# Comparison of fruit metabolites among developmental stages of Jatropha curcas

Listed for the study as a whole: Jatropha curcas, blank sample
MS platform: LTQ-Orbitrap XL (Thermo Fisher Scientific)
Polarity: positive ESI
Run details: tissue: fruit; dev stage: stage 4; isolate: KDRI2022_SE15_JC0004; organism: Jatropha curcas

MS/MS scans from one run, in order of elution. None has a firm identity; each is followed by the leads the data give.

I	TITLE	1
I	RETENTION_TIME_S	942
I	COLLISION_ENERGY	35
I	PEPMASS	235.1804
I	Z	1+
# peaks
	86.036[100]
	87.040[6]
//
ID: Ion formula probably C14H23N2O+. Much of the strong signal is not assigned to this ion.

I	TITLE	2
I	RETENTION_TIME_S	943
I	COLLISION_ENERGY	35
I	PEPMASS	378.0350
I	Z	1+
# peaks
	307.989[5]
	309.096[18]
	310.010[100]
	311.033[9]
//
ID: Reads as inorganic or metal-containing ion. This scan alone may not settle the call.

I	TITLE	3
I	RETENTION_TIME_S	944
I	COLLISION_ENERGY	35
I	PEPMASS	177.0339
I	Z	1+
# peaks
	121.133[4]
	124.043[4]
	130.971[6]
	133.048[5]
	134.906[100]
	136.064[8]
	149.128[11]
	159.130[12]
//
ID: Reads as inorganic or metal-containing ion. This scan alone may not settle the call.

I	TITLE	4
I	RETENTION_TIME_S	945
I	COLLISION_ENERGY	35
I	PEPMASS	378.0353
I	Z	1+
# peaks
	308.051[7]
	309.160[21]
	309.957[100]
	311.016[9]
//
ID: Reads as inorganic or metal-containing ion. This scan alone may not settle the call.

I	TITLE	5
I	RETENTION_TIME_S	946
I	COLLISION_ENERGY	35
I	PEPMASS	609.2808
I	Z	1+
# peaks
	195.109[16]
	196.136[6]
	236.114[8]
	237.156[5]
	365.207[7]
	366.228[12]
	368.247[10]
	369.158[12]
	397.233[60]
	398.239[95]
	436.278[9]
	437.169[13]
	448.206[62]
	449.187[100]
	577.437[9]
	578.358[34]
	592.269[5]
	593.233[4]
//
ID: [M+H]+ of C33H40N2O9; best candidate, uncertain: Reserpine, COC(=O)C1C2CC3c4[nH]c5cc(OC)ccc5c4CCN3CC2CC(OC(=O)c2cc(OC)c(OC)c(OC)c2)C1OC. This scan alone may not settle the call.
Assigned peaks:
- 236.114 C9H18NO6+
- 365.207 C19H29N2O5+
- 366.228 C20H32NO5+
- 397.233 C20H33N2O6+
- 437.169 C24H25N2O6+
Structure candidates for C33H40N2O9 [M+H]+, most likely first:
- 0.52 Reserpine, COC(=O)C1C2CC3c4[nH]c5cc(OC)ccc5c4CCN3CC2CC(OC(=O)c2cc(OC)c(OC)c(OC)c2)C1OC
- 0.07 Methoserpidine, COC(=O)C1C2CC3c4[nH]c5ccc(OC)cc5c4CCN3CC2CC(OC(=O)c2cc(OC)c(OC)c(OC)c2)C1OC
- 0.41 not listed

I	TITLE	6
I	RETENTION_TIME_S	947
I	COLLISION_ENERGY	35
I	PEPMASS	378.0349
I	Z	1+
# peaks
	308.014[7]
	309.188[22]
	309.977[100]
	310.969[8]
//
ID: Reads as inorganic or metal-containing ion. This scan alone may not settle the call.

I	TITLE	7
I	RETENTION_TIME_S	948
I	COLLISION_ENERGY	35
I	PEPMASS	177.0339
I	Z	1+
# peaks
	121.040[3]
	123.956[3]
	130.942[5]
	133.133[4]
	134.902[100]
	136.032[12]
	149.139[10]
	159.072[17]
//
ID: Reads as inorganic or metal-containing ion. This scan alone may not settle the call.

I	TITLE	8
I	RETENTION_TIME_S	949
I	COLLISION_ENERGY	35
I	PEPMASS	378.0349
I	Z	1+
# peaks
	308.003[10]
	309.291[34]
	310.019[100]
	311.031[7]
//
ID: Reads as inorganic or metal-containing ion. This scan alone may not settle the call.

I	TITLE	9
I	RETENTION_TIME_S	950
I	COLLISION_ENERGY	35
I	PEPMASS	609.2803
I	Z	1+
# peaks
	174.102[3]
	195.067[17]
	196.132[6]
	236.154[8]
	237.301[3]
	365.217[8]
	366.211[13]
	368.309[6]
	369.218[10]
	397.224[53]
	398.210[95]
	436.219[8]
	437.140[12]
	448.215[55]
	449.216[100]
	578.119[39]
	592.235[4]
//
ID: [M+H]+ of C33H40N2O9; best candidate, uncertain: Reserpine, COC(=O)C1C2CC3c4[nH]c5cc(OC)ccc5c4CCN3CC2CC(OC(=O)c2cc(OC)c(OC)c(OC)c2)C1OC. This scan alone may not settle the call.
Assigned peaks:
- 196.132 C11H18NO2+
- 365.217 C17H33O8+
- 366.211 C16H32NO8+
- 398.210 C27H28NO2+
- 449.216 C24H33O8+
Structure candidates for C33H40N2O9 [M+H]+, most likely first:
- 0.52 Reserpine, COC(=O)C1C2CC3c4[nH]c5cc(OC)ccc5c4CCN3CC2CC(OC(=O)c2cc(OC)c(OC)c(OC)c2)C1OC
- 0.19 Methoserpidine, COC(=O)C1C2CC3c4[nH]c5ccc(OC)cc5c4CCN3CC2CC(OC(=O)c2cc(OC)c(OC)c(OC)c2)C1OC
- 0.04 COC(=O)C1C2CC3C4N=c5cc(OC)ccc5=C4CCN3CC2CC(OC(=O)c2cc(OC)c(OC)c(OC)c2)C1OC
- 0.25 not listed

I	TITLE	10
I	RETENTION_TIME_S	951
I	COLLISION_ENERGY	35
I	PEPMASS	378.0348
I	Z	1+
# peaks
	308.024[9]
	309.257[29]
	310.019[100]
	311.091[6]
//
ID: Reads as inorganic or metal-containing ion. This scan alone may not settle the call.

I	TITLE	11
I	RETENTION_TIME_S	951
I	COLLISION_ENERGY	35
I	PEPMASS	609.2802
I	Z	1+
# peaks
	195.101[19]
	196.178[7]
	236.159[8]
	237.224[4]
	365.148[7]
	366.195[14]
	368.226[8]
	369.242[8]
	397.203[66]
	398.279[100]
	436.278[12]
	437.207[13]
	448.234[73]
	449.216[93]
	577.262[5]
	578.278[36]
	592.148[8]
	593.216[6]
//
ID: Ion formula probably C33H41N2O9+. This scan alone may not settle the call.
Assigned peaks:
- 195.101 C11H15O3+
- 365.148 C21H21N2O4+
- 369.242 C24H33O3+
- 397.203 C24H29O5+
- 448.234 C24H34NO7+

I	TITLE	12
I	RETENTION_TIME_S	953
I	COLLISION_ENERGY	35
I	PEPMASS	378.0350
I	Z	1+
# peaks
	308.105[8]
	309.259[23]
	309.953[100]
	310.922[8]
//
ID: Reads as inorganic or metal-containing ion.

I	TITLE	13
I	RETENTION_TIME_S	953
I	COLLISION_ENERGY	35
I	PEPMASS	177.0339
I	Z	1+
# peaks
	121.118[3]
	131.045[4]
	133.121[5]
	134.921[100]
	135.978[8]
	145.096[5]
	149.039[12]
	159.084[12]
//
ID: Reads as inorganic or metal-containing ion. This scan alone may not settle the call.

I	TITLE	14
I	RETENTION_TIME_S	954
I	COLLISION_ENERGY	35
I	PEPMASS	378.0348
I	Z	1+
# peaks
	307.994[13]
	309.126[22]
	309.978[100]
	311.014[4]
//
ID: Reads as inorganic or metal-containing ion. This scan alone may not settle the call.

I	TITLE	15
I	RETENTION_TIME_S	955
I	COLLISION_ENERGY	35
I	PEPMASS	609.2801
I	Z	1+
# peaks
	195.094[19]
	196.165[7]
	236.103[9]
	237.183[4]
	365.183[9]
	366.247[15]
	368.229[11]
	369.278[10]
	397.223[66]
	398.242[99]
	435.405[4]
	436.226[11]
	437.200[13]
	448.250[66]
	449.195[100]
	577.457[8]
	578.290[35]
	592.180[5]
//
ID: [M+H]+ of C33H40N2O9; best candidate, uncertain: Reserpine, COC(=O)C1C2CC3c4[nH]c5cc(OC)ccc5c4CCN3CC2CC(OC(=O)c2cc(OC)c(OC)c(OC)c2)C1OC. This scan alone may not settle the call.
Assigned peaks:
- 397.223 C21H33O7+
- 436.226 C30H30NO2+
- 437.200 C26H29O6+
Structure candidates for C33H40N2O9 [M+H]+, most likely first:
- 0.52 Reserpine, COC(=O)C1C2CC3c4[nH]c5cc(OC)ccc5c4CCN3CC2CC(OC(=O)c2cc(OC)c(OC)c(OC)c2)C1OC
- 0.19 Methoserpidine, COC(=O)C1C2CC3c4[nH]c5ccc(OC)cc5c4CCN3CC2CC(OC(=O)c2cc(OC)c(OC)c(OC)c2)C1OC
- 0.04 COC(=O)C1C2CC3C4N=c5cc(OC)ccc5=C4CCN3CC2CC(OC(=O)c2cc(OC)c(OC)c(OC)c2)C1OC
- 0.25 not listed

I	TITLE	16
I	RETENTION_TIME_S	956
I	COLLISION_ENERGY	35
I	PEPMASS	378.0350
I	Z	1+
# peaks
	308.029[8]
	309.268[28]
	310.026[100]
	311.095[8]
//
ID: Reads as inorganic or metal-containing ion. This scan alone may not settle the call.

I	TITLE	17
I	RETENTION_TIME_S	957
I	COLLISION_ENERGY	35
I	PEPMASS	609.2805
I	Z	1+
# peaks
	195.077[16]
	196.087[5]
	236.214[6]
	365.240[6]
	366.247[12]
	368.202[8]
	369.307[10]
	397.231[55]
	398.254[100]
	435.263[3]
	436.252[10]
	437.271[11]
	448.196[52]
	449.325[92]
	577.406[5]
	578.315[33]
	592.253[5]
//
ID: Ion formula probably C33H41N2O9+. This scan alone may not settle the call.

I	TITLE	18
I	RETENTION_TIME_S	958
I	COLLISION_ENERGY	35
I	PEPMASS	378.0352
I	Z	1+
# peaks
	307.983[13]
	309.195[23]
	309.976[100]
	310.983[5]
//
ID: Reads as inorganic or metal-containing ion.

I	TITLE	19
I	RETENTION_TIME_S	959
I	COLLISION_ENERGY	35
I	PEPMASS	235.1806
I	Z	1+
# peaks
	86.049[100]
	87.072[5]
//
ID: Ion formula probably C14H23N2O+. Much of the strong signal is not assigned to this ion.

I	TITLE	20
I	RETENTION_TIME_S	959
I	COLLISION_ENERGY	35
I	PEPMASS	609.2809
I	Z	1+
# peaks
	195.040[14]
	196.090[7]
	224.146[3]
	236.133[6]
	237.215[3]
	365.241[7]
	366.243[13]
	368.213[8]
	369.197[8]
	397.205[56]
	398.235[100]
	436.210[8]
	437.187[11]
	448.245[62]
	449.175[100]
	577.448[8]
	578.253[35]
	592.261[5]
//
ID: Tentatively Reserpine, COC(=O)C1C2CC3c4[nH]c5cc(OC)ccc5c4CCN3CC2CC(OC(=O)c2cc(OC)c(OC)c(OC)c2)C1OC or a related isomer (C33H40N2O9, [M+H]+).
Assigned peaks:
- 195.040 C8H7N2O4+
- 366.243 C24H32NO2+
- 369.197 C25H25N2O+
- 436.210 C26H30NO5+
- 449.175 C30H25O4+
Structure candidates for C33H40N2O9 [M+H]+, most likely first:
- 0.32 Reserpine, COC(=O)C1C2CC3c4[nH]c5cc(OC)ccc5c4CCN3CC2CC(OC(=O)c2cc(OC)c(OC)c(OC)c2)C1OC
- 0.08 Methoserpidine, COC(=O)C1C2CC3c4[nH]c5ccc(OC)cc5c4CCN3CC2CC(OC(=O)c2cc(OC)c(OC)c(OC)c2)C1OC
- 0.60 not listed

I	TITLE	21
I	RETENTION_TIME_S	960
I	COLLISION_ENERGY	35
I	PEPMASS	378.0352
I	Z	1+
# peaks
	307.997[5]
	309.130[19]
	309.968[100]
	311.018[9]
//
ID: Reads as inorganic or metal-containing ion. This scan alone may not settle the call.

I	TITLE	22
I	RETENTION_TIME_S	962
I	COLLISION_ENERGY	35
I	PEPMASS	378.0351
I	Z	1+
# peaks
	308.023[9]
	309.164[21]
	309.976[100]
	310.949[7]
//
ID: Reads as inorganic or metal-containing ion.

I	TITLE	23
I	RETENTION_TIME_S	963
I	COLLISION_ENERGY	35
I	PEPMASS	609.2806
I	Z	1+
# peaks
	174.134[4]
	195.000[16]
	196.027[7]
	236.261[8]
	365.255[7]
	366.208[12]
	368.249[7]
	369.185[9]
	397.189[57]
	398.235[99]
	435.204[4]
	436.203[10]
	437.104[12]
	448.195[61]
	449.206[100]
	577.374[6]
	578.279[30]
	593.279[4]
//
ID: [M+H]+ of C33H40N2O9; best candidate, uncertain: Reserpine, COC(=O)C1C2CC3c4[nH]c5cc(OC)ccc5c4CCN3CC2CC(OC(=O)c2cc(OC)c(OC)c(OC)c2)C1OC. This scan alone may not settle the call.
Assigned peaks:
- 366.208 C23H28NO3+
- 448.195 C23H30NO8+
- 449.206 C26H29N2O5+
Structure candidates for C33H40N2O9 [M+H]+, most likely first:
- 0.52 Reserpine, COC(=O)C1C2CC3c4[nH]c5cc(OC)ccc5c4CCN3CC2CC(OC(=O)c2cc(OC)c(OC)c(OC)c2)C1OC
- 0.19 Methoserpidine, COC(=O)C1C2CC3c4[nH]c5ccc(OC)cc5c4CCN3CC2CC(OC(=O)c2cc(OC)c(OC)c(OC)c2)C1OC
- 0.04 COC(=O)C1C2CC3C4N=c5cc(OC)ccc5=C4CCN3CC2CC(OC(=O)c2cc(OC)c(OC)c(OC)c2)C1OC
- 0.25 not listed

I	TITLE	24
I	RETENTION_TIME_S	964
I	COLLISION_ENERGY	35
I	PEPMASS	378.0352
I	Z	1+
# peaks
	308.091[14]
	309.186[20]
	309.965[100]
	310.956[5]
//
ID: Reads as inorganic or metal-containing ion. This scan alone may not settle the call.

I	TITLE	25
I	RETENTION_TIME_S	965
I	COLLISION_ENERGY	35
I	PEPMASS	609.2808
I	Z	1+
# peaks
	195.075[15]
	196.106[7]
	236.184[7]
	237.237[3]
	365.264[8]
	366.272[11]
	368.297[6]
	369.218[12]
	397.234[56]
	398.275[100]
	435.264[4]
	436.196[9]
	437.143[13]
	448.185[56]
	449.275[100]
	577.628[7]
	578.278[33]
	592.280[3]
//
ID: Ion formula probably C33H41N2O9+. This scan alone may not settle the call.
